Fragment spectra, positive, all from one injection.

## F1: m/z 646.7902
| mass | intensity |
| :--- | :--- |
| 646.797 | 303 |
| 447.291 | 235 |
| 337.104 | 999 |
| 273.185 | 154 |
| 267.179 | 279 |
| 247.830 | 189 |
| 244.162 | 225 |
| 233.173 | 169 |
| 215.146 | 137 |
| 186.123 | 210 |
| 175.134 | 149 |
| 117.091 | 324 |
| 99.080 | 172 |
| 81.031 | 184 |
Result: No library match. No formula scored well. By mass alone: 117.091 C6H13O2+. It comes off at 583 s.

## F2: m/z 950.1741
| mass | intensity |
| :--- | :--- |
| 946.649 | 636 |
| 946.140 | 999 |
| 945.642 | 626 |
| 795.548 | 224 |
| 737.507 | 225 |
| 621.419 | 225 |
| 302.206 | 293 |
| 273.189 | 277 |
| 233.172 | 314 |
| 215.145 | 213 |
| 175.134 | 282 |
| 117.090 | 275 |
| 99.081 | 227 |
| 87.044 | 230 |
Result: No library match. No formula scored well. By mass alone: 99.081 C6H11O+, 87.044 C4H7O2+. It comes off at 584 s.

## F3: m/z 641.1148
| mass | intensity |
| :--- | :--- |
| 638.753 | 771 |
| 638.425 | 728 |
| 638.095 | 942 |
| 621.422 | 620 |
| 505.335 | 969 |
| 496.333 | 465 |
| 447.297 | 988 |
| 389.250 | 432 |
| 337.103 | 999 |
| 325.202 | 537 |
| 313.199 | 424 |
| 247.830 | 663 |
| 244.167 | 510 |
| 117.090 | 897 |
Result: Tentative composition C30H25O16+. A better scan would help confirm this. Much of the strong signal is not assigned to this ion. It comes off at 584 s.

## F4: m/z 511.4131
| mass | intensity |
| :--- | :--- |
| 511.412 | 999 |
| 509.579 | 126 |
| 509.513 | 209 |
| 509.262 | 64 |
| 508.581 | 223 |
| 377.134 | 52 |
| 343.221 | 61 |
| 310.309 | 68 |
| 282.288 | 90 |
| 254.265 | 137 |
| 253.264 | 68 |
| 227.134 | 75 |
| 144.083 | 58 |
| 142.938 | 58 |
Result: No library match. No formula scored well. It comes off at 586 s.

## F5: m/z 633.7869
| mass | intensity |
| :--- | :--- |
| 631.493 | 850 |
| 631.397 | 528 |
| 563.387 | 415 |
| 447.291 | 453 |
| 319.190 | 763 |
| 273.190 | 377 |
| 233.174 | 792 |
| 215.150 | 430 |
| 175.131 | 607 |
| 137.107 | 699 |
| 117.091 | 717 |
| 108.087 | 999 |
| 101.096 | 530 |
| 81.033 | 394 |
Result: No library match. No formula scored well. By mass alone: 137.107 C8H13N2+, 117.091 C6H13O2+. It comes off at 587 s.

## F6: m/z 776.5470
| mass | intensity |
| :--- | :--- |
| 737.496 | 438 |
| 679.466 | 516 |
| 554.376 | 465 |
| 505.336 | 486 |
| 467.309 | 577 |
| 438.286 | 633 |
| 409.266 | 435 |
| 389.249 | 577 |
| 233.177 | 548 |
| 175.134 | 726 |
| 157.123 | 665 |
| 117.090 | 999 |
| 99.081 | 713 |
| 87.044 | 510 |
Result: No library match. No formula scored well. By mass alone: 99.081 C6H11O+, 87.044 C4H7O2+. It comes off at 587 s.

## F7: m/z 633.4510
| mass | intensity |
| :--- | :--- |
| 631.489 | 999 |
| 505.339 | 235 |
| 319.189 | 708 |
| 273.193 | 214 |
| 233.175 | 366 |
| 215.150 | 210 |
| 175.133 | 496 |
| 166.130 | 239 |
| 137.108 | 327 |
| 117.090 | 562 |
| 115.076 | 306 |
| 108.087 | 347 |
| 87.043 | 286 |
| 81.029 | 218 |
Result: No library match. No formula scored well. By mass alone: 137.108 C8H13N2+, 115.076 C6H11O2+. It comes off at 588 s.

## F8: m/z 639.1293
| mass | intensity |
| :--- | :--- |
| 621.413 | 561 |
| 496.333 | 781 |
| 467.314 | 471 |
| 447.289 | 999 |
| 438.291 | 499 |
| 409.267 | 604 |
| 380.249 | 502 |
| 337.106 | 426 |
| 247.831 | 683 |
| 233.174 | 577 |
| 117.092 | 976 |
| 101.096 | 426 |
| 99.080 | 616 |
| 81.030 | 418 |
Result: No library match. No formula scored well. By mass alone: 117.092 C6H13O2+, 101.096 C6H13O+. It comes off at 588 s.

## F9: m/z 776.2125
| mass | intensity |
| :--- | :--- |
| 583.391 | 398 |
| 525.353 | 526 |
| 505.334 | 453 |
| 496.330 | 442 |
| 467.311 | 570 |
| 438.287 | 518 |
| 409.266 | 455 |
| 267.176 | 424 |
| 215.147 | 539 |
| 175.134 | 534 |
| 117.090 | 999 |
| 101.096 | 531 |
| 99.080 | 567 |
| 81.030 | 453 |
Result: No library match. No formula scored well. By mass alone: 101.096 C6H13O+. It comes off at 590 s.

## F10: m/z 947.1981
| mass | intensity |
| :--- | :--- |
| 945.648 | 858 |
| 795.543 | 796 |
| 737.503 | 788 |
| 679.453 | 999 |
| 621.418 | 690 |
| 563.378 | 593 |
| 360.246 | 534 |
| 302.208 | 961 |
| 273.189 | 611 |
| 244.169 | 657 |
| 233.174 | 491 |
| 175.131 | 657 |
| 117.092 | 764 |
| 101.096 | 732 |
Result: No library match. No formula scored well. By mass alone: 101.096 C6H13O+. It comes off at 590 s.

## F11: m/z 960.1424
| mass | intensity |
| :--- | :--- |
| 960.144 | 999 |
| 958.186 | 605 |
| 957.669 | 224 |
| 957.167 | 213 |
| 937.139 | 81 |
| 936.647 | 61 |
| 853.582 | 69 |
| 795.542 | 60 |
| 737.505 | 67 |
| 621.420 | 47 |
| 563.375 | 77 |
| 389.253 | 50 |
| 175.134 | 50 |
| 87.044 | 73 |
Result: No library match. No formula scored well. By mass alone: 87.044 C4H7O2+. It comes off at 592 s.

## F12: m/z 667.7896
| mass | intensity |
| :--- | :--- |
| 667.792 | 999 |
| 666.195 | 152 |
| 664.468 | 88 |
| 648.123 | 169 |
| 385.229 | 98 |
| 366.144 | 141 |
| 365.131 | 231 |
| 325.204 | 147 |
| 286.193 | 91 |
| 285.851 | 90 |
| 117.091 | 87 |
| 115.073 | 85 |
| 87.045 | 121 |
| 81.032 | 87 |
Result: Reads as inorganic or metal-containing ion. A better scan would help confirm this. It comes off at 593 s.

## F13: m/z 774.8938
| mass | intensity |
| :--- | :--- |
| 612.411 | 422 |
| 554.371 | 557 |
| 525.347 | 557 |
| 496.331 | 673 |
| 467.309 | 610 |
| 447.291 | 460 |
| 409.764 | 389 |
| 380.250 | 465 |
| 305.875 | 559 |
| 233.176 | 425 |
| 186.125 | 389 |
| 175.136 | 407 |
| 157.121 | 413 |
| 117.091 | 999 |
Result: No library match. No formula scored well. By mass alone: 117.091 C6H13O2+. It comes off at 593 s.

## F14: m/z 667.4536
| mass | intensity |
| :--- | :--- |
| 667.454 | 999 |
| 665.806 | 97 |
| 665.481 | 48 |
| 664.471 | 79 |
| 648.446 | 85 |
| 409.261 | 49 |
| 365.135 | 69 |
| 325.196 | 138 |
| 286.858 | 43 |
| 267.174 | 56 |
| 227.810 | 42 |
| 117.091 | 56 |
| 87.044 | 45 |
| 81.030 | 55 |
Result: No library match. No formula scored well. By mass alone: 117.091 C6H13O2+, 87.044 C4H7O2+. It comes off at 593 s.

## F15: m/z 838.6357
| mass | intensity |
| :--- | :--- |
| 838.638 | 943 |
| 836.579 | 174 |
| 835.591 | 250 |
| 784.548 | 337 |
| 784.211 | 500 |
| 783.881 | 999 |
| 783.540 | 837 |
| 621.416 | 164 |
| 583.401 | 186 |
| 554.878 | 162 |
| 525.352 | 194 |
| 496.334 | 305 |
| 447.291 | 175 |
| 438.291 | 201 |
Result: Tentative composition C46H89NNaO10+. Another ion of the same compound would help confirm this. Much of the strong signal is not assigned to this ion. It comes off at 594 s.

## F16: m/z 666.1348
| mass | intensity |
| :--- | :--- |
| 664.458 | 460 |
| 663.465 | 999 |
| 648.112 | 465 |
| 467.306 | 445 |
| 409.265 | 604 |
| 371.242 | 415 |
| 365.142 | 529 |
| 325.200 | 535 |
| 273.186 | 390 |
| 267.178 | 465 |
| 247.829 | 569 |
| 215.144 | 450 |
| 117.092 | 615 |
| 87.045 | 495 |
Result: Tentative composition C21H30N7O14P2+. A better scan would help confirm this. It comes off at 594 s.

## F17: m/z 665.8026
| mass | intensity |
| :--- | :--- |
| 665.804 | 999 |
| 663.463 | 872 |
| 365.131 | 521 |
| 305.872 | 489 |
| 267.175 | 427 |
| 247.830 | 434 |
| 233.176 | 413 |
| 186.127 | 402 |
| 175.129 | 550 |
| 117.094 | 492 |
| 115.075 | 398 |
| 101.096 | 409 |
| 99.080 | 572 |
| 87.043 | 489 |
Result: Reads as inorganic or metal-containing ion. A better scan would help confirm this. It comes off at 595 s.

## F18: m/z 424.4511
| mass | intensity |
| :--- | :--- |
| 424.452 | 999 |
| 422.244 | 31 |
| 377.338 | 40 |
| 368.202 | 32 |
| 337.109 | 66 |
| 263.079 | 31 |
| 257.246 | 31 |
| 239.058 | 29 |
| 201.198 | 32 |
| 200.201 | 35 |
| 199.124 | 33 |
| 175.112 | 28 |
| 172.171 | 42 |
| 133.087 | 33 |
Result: Tentative composition C28H58NO+. A better scan would help confirm this. It comes off at 597 s.

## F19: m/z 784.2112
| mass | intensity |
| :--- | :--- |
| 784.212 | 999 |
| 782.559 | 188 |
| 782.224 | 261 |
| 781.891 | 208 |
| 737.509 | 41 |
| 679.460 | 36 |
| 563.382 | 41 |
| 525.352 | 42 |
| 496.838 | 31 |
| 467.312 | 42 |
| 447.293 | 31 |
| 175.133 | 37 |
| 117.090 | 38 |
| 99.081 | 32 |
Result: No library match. No formula scored well. By mass alone: 99.081 C6H11O+. It comes off at 598 s.

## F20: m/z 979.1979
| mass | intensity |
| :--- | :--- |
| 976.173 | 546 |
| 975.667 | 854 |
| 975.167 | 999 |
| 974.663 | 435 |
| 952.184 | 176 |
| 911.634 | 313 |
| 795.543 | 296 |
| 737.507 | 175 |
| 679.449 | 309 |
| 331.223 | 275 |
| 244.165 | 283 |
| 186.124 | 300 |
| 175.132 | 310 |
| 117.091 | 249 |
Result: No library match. No formula scored well. Precursor loses HCN to 952.184. By mass alone: 117.091 C6H13O2+. It comes off at 600 s.

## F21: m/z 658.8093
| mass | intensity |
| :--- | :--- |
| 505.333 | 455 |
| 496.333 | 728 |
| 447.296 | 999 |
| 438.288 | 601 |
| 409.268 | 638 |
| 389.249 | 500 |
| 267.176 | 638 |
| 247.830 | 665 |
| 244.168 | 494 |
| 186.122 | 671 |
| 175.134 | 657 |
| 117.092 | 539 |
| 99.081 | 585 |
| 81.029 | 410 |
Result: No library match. No formula scored well. By mass alone: 99.081 C6H11O+. It comes off at 601 s.

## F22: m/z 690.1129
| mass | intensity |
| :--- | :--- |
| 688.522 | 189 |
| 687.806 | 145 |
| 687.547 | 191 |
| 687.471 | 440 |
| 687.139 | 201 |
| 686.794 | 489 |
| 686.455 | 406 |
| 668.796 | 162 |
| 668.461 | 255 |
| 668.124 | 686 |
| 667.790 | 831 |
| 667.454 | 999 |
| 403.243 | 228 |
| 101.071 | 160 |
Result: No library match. No formula scored well. By mass alone: 101.071 C4H9N2O+. It comes off at 604 s.

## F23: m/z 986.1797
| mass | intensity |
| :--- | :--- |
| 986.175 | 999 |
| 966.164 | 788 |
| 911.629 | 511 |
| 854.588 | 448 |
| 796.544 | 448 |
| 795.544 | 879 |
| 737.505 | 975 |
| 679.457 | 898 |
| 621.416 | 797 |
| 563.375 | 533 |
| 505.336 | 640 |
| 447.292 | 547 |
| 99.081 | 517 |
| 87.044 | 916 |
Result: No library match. No formula scored well. By mass alone: 99.081 C6H11O+, 87.044 C4H7O2+. It comes off at 605 s.

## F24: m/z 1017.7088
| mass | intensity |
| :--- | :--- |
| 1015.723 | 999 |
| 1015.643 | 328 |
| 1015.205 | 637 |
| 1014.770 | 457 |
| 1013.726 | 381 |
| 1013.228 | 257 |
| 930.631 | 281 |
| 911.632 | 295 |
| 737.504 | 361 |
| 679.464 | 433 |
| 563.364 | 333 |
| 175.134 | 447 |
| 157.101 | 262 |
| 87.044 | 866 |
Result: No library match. No formula scored well. By mass alone: 157.101 C12H13+, 87.044 C4H7O2+. It comes off at 611 s.

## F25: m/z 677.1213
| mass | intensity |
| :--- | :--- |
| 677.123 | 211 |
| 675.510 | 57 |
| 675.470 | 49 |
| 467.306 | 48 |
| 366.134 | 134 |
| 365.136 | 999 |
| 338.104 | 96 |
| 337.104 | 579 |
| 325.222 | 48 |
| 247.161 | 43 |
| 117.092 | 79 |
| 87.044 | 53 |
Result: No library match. No formula scored well. By mass alone: 117.092 C6H13O2+, 87.044 C4H7O2+. It comes off at 612 s.

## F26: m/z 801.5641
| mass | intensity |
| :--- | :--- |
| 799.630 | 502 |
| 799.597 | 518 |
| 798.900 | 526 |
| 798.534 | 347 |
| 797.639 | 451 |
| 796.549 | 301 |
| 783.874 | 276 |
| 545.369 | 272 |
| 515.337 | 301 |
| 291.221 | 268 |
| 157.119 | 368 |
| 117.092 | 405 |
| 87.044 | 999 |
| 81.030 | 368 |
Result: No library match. No formula scored well. By mass alone: 117.092 C6H13O2+, 87.044 C4H7O2+. It comes off at 612 s.

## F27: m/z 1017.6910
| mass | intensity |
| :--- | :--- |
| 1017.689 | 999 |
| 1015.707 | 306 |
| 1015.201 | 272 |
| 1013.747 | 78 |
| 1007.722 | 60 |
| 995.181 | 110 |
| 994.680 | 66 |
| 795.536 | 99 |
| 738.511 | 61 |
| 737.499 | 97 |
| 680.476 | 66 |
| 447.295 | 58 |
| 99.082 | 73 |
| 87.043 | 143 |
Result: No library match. No formula scored well. By mass alone: 87.043 C4H7O2+. It comes off at 614 s.

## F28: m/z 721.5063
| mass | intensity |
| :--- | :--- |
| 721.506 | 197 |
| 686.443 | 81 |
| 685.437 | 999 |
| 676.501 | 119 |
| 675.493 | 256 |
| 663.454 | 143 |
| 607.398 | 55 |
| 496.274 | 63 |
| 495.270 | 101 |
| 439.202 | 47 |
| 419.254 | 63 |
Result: Tentative composition C44H70N2O4P+. Another ion of the same compound would help confirm this. Much of the strong signal is not assigned to this ion. It comes off at 616 s.

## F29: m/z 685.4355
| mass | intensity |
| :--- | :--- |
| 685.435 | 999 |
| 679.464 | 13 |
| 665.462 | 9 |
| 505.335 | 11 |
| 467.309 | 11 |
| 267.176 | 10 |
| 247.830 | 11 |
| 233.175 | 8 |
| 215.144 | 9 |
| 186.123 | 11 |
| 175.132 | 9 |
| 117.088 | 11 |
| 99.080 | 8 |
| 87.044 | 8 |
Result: Tentative composition C42H63NaO4P+. Another ion of the same compound would help confirm this. It comes off at 617 s.

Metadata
Species: Homo sapiens
Instrument: maXis
Preparation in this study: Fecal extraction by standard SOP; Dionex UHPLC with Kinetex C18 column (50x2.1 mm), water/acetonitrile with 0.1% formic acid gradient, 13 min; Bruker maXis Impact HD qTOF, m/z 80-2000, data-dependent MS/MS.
Material: feces
Project: Danone fermentation study
